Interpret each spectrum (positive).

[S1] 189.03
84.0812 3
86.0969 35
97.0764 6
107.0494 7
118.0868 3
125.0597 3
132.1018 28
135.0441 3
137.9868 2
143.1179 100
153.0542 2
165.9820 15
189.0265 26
Low-mass fragments fit 107.0494 C7H7O+. No confident formula. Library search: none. Observed at 85 s.

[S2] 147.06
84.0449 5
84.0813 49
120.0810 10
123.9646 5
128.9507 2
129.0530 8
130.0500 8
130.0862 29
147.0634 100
Low-mass fragments fit 84.0813 C5H10N+, 84.0449 C4H6NO+. Commonly read as 84.0813 (lysine or pipecolate immonium), though other structures fit. No confident formula. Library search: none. Observed at 86 s.

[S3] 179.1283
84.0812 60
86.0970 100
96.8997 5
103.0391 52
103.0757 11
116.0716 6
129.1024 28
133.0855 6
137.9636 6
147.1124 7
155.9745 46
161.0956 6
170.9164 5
Low-mass fragments fit 103.0757 C5H11O2+, 86.0970 C5H12N+, 84.0812 C5H10N+. Commonly read as 86.0970 (leucine or isoleucine immonium), 84.0812 (lysine or pipecolate immonium), though other structures fit. No confident formula. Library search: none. Observed at 90 s.

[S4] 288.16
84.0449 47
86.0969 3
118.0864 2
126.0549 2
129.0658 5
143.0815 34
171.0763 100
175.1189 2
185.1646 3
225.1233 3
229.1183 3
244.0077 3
Low-mass fragments fit 84.0449 C4H6NO+. Commonly read as 84.0449 (glutamate or glutamine fragment), though other structures fit. No confident formula. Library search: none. Observed at 90 s.

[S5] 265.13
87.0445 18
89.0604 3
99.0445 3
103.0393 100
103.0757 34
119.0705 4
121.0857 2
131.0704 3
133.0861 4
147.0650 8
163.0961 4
Low-mass fragments fit 103.0757 C5H11O2+, 103.0393 C4H7O3+, 87.0445 C4H7O2+. No confident formula. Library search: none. Observed at 91 s.

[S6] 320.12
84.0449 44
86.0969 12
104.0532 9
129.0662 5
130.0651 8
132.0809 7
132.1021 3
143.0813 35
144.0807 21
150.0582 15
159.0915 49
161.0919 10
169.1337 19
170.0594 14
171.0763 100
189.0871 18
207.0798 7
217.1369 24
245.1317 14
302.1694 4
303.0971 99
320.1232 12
Low-mass fragments fit 171.0763 C7H11N2O3+, 169.1337 C9H17N2O+, 161.0919 C6H13N2O3+, 159.0915 C10H11N2+, 143.0813 C6H11N2O2+, 130.0651 C9H8N+, 86.0969 C5H12N+, 84.0449 C4H6NO+. Commonly read as 159.0915 (tryptophan immonium), 84.0449 (glutamate or glutamine fragment), though other structures fit. No confident formula. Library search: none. Observed at 93 s.

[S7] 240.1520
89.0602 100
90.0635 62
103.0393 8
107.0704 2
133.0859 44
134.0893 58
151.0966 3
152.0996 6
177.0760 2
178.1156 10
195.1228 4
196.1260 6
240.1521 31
[M+H]+ of C10H22O6, probably pentaethylene glycol, OCCOCCOCCOCCOCCO. Class: Organooxygen compounds. What was isolated is the M+1 isotope of that ion. Observed at 98 s.

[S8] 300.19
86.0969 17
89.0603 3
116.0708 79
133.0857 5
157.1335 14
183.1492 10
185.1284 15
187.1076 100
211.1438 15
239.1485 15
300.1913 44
Low-mass fragments fit 157.1335 C8H17N2O+, 116.0708 C5H10NO2+, 86.0969 C5H12N+. Commonly read as 86.0969 (leucine or isoleucine immonium), though other structures fit. No confident formula. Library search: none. Observed at 100 s.

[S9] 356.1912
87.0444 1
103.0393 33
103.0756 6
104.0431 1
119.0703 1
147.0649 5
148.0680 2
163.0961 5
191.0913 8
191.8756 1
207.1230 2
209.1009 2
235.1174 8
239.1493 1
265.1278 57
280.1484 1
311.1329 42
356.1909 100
Low-mass fragments fit 103.0756 C5H11O2+, 103.0393 C4H7O3+. No confident formula. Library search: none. Observed at 101 s.

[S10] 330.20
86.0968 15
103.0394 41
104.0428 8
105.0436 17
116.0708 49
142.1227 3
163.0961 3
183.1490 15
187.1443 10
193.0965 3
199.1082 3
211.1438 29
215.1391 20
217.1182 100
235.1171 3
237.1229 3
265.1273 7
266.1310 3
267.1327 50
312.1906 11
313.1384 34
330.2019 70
Low-mass fragments fit 116.0708 C5H10NO2+, 103.0394 C4H7O3+, 86.0968 C5H12N+. No confident formula. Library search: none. Observed at 101 s.

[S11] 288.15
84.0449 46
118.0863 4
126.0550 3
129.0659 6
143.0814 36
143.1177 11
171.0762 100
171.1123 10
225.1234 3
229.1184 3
Low-mass fragments fit 143.1177 C7H15N2O+, 143.0814 C6H11N2O2+, 129.0659 C5H9N2O2+, 84.0449 C4H6NO+. Commonly read as 84.0449 (glutamate or glutamine fragment), though other structures fit. No confident formula. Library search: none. Observed at 103 s.

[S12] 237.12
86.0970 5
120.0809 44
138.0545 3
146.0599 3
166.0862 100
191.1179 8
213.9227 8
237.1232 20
Low-mass fragments fit 86.0970 C5H12N+. No confident formula. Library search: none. Observed at 104 s.

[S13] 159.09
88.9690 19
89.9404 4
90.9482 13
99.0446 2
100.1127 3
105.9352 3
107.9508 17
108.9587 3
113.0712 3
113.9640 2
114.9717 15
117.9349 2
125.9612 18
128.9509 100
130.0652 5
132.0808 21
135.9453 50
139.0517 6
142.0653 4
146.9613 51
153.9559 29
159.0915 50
Reads as inorganic or metal-containing ion. Observed at 105 s.

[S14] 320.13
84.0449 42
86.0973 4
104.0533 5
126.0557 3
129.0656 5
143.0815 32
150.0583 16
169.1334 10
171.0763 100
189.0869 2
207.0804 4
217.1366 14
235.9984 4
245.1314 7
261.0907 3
Low-mass fragments fit 84.0449 C4H6NO+. Commonly read as 84.0449 (glutamate or glutamine fragment), though other structures fit. No confident formula. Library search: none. Observed at 105 s.

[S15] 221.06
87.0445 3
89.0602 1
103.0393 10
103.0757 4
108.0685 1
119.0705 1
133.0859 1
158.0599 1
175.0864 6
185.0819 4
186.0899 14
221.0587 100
Low-mass fragments fit 133.0859 C6H13O3+, 119.0705 C5H11O3+, 103.0757 C5H11O2+, 103.0393 C4H7O3+, 89.0602 C4H9O2+, 87.0445 C4H7O2+. No confident formula. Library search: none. Observed at 107 s.

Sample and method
Source: Homo sapiens
Acquired on: Q Exactive
Method: Q Exactive
Material: feces
Title: AMG SeedGrant
